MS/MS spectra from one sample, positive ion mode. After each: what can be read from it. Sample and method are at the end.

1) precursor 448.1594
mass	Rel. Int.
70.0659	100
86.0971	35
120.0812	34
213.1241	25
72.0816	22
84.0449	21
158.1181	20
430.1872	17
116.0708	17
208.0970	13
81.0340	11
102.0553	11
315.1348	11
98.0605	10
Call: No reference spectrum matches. No formula scored well. Fragments with one fitting formula: 158.1181 C8H16NO2+, 120.0812 C8H10N+, 116.0708 C5H10NO2+, 102.0553 C4H8NO2+, 98.0605 C5H8NO+, 86.0971 C5H12N+, 84.0449 C4H6NO+, 81.0340 C5H5O+, 72.0816 C4H10N+, 70.0659 C4H8N+. Often a marker: 120.0812 (phenylalanine immonium), 86.0971 (leucine or isoleucine immonium), 84.0449 (glutamate or glutamine fragment); isomers are possible. tR 486 s.

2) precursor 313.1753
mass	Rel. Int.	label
86.0972	100	C5H12N+
152.1074	88	C9H14NO+
267.1707	87	C14H23N2O3+
70.0660	62	C4H8N+
295.1063	56
72.0815	46	C4H10N+
138.0917	44	C8H12NO+
290.1383	44
116.0710	38	C5H10NO2+
151.0395	32	C8H7O3+
200.0555	27	C8H10NO5+
198.0656	23
182.0453	22	C8H8NO4+
224.1286	21	C12H18NO3+
Call: Ion C15H25N2O5+, likely [M+H]+ of C15H24N2O5; structure open. (p = 0.84). tR 486 s.

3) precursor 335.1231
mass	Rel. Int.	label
178.0867	100	C10H12NO2+
313.1079	45
132.0813	26	C9H10N+
243.1134	26	C14H15N2O2+
271.1080	23	C15H15N2O3+
289.1196	23	C15H17N2O4+
142.0503	18	C6H8NO3+
318.0985	17	C16H16NO6+
142.1232	16
70.0660	15	C4H8N+
274.1078	15	C15H16NO4+
84.9603	15
238.1060	13
295.0971	13
Call: Ion C16H19N2O6+, likely [M+H]+ of C16H18N2O6; structure open. (p = 0.80). tR 486 s.
Chance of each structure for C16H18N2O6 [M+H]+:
- O=C(CCNC(Cc1ccccc1)C(=O)O)ON1C(=O)CCC1=O (in silico) 0.16
- not listed 0.84

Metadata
Source given for the study: cereal vinegar sediment (food)
Acquired on: Q Exactive HF-X
Sample: material: cereal vinegar sediment; extract: 80% methanol; method: positive mode, HSS T3, Q Exactive HF-X
Title: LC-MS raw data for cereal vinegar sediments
